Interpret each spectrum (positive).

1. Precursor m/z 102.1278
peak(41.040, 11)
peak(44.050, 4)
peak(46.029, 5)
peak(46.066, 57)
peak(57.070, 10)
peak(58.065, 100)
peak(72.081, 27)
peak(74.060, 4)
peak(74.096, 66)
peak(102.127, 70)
Likely Triethylamine, CCN(CC)CC (C6H15N, [M+H]+). Confidence 0.80.
Candidates for C6H15N [M+H]+, with the chance of each: Triethylamine, CCN(CC)CC 0.80; none of these 0.20
Annotated peaks: 44.050 C2H6N+ loss of C4H10; 46.066 C2H8N+ loss of C4H8; 57.070 C4H9+ loss of C2H7N; 58.065 C3H8N+ loss of C3H8; 72.081 C4H10N+ loss of C2H6; 74.096 C4H12N+ loss of C2H4; 102.127 C6H16N+ precursor

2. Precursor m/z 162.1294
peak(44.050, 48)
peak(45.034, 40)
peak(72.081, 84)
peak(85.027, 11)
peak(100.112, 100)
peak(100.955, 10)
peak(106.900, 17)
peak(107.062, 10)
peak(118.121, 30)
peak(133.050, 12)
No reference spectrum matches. Formula: undetermined. Low-mass fragments fit 100.112 C6H14N+, 72.081 C4H10N+, 44.050 C2H6N+.

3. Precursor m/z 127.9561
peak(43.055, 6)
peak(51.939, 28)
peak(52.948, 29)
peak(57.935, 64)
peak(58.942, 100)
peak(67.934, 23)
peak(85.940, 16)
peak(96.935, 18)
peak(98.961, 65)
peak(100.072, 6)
Reads as inorganic or metal-containing ion. Confidence 0.80.

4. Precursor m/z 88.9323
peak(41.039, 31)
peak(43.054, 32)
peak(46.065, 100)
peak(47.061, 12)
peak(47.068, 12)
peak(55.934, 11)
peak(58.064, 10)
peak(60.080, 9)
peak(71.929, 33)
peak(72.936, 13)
Probably not a sample metabolite as such: iron adduct ion, FeHO2+. Confidence 0.97.

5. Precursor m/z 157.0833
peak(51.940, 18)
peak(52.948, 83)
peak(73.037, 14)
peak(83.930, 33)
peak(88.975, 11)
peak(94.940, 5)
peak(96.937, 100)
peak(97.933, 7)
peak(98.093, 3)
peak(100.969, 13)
Reads as inorganic or metal-containing ion. Confidence 0.80.

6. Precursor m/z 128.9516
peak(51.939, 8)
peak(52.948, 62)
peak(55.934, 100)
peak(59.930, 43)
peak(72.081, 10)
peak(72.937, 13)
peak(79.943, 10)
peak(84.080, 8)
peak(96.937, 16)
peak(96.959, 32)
Reads as inorganic or metal-containing ion. Confidence 0.80.

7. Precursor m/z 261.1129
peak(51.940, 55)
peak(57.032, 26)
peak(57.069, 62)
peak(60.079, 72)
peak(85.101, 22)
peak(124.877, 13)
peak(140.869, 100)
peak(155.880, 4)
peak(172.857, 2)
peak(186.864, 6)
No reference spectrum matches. Formula: undetermined. Low-mass fragments fit 57.069 C4H9+.

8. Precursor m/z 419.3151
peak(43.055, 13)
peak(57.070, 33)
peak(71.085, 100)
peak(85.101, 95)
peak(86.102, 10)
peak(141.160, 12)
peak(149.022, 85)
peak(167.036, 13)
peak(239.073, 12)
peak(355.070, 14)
Ion formula probably C26H43O4+. The call may need more than this one scan. Confidence 0.65.
Candidates for C26H42O4 [M+H]+, with the chance of each: Diisononyl phthalate, CC(C)CCCCCCOC(=O)c1ccccc1C(=O)OCCCCCCC(C)C 0.19; Maxacalcitol, C=C1C(=CC=C2CCCC3(C)C2CCC3C(C)OCCC(C)(C)O)CC(O)CC1O 0.15; Bis(3,5,5-trimethylhexyl) phthalate, CC(CCOC(=O)c1ccccc1C(=O)OCCC(C)CC(C)(C)C)CC(C)(C)C 0.06; Dinonyl phthalate, CCCCCCCCCOC(=O)c1ccccc1C(=O)OCCCCCCCCC 0.04; none of these 0.56
Annotated peaks: 57.070 C4H9+; 71.085 C5H11+; 85.101 C6H13+

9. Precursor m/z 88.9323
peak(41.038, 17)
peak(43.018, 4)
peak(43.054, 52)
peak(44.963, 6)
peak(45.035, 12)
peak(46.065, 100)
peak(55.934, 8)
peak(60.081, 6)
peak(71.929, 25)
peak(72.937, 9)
Probably not a sample metabolite as such: iron adduct ion, FeHO2+. Confidence 0.97.

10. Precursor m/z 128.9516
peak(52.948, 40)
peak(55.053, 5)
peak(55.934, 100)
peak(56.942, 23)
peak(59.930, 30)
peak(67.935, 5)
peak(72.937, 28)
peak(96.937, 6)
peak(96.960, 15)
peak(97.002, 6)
Reads as inorganic or metal-containing ion. Confidence 0.80.

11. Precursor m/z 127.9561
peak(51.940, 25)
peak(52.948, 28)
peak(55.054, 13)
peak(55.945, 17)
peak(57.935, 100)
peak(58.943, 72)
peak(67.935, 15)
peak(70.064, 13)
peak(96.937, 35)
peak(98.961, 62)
Reads as inorganic or metal-containing ion. Confidence 0.80.

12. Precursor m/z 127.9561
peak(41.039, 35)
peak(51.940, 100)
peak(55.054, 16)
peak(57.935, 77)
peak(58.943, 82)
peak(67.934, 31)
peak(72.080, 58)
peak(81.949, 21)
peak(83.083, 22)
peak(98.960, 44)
Reads as inorganic or metal-containing ion. Confidence 0.80.

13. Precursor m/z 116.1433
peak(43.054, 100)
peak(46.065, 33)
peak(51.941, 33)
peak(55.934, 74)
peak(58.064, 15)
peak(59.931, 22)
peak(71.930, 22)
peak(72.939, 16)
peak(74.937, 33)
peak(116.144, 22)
Ion C7H18N+, likely [M+H]+ of C7H17N; structure open. Some main peaks are unassigned, so the spectrum may be mixed.

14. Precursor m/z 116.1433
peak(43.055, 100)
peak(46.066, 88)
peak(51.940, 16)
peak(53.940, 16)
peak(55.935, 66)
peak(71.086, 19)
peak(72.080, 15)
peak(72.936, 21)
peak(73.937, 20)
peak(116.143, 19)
Ion C7H18N+, likely [M+H]+ of C7H17N; structure open.

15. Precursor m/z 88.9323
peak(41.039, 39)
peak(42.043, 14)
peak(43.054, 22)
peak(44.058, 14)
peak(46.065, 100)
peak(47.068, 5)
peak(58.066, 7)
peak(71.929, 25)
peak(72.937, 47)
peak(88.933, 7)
Probably not a sample metabolite as such: iron adduct ion, FeHO2+. Confidence 0.97.

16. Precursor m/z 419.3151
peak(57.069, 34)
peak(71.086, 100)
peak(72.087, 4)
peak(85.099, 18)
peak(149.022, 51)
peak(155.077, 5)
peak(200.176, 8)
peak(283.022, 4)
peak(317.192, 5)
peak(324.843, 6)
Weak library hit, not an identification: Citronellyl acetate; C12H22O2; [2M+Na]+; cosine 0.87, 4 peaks. Formula candidates: C26H43O4+, score 0.74. The first would be C26H42O4 as [M+H]+. If C26H43O4+: fragment formulas: 149.022 C8H5O3+, 71.086 C5H11+, 57.069 C4H9+.

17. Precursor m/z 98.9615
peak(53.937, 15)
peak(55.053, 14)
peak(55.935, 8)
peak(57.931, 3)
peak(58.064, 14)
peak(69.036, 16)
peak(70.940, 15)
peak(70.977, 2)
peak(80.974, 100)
Reads as inorganic or metal-containing ion. Confidence 0.80.

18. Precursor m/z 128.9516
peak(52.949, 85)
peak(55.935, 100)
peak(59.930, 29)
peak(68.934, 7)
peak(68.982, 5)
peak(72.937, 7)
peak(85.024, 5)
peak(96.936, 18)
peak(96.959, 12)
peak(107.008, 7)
Reads as inorganic or metal-containing ion. Confidence 0.80.

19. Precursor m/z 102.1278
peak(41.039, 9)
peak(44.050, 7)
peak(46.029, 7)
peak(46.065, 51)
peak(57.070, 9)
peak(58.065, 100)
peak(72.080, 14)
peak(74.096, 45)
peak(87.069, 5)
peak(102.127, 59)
Likely Triethylamine, CCN(CC)CC (C6H15N, [M+H]+). Confidence 0.80.
Candidates for C6H15N [M+H]+, with the chance of each: Triethylamine, CCN(CC)CC 0.80; none of these 0.20
Annotated peaks: 41.039 C3H5+ loss of C3H11N; 44.050 C2H6N+ loss of C4H10; 46.065 C2H8N+ loss of C4H8; 57.070 C4H9+ loss of C2H7N; 58.065 C3H8N+ loss of C3H8; 72.080 C4H10N+ loss of C2H6; 74.096 C4H12N+ loss of C2H4; 102.127 C6H16N+ precursor

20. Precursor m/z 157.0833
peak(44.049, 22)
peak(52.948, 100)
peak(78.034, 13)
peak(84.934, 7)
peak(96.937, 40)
Reads as inorganic or metal-containing ion. This scan alone may not settle the call. Confidence 0.78.

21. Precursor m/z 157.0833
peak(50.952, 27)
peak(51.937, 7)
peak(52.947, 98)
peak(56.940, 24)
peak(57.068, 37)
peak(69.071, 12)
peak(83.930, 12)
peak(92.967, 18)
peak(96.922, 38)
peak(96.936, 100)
Reads as inorganic or metal-containing ion. Confidence 0.80.

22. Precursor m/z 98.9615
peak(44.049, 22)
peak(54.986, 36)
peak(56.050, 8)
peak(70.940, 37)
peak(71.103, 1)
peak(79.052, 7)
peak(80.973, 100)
Reads as inorganic or metal-containing ion. Confidence 0.80.

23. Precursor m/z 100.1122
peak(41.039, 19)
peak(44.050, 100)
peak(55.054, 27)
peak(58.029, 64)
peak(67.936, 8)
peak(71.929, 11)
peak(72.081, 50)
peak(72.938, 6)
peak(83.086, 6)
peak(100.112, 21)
Ion C6H14N+, likely [M+H]+ of C6H13N; structure open.

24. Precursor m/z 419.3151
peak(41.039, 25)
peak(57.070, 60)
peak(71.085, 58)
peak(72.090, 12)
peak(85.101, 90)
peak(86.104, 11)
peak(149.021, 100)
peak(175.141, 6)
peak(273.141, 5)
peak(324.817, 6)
Ion formula probably C26H43O4+. The call may need more than this one scan. Confidence 0.70.
Annotated peaks: 41.039 C3H5+; 57.070 C4H9+; 71.085 C5H11+; 85.101 C6H13+

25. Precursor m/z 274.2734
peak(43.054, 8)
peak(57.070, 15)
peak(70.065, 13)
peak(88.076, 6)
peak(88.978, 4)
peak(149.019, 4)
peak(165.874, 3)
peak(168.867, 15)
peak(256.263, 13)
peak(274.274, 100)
[M+H]+ of C16H35NO2; a weak lead is Lauryldiethanolamine, CCCCCCCCCCCCN(CCO)CCO or something close to it. Confidence 0.55.
Candidates, with the chance of each: Lauryldiethanolamine, CCCCCCCCCCCCN(CCO)CCO as [M+H]+ 0.33; Palmitic acid, CCCCCCCCCCCCCCCC(=O)O as [M+NH4]+ 0.11; none of these 0.56
Annotated peaks: 43.054 C3H7+; 57.070 C4H9+; 70.065 C4H8N+; 88.076 C4H10NO+; 256.263 C16H34NO+ loss of H2O; 274.274 C16H36NO2+ precursor

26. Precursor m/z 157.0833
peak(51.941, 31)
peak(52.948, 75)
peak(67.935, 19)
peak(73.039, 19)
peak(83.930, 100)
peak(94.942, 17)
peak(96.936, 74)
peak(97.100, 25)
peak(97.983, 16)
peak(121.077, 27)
Reads as inorganic or metal-containing ion. Confidence 0.80.

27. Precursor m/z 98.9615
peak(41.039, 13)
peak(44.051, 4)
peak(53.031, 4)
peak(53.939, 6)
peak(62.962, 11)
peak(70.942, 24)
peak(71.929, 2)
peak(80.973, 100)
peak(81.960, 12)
Reads as inorganic or metal-containing ion. Confidence 0.80.

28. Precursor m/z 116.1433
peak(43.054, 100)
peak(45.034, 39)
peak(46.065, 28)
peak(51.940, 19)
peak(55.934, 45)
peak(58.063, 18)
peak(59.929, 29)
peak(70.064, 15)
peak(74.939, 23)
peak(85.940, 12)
Ion C7H18N+, likely [M+H]+ of C7H17N; structure open. Some main peaks are unassigned, so the spectrum may be mixed.

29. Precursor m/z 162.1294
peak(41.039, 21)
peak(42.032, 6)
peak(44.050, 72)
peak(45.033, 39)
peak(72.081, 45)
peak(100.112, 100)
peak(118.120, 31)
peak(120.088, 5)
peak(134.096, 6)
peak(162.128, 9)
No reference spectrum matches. Formula: undetermined. Low-mass fragments fit 100.112 C6H14N+, 72.081 C4H10N+, 44.050 C2H6N+, 41.039 C3H5+.

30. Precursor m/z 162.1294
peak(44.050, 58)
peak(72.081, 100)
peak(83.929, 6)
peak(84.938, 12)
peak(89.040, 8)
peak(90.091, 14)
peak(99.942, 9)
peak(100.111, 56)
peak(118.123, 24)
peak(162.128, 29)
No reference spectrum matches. Formula: undetermined. Low-mass fragments fit 72.081 C4H10N+, 44.050 C2H6N+.

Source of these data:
Organism or sample type: Homo sapiens
Instrument: 6545 Q-TOF LC/MS
Title: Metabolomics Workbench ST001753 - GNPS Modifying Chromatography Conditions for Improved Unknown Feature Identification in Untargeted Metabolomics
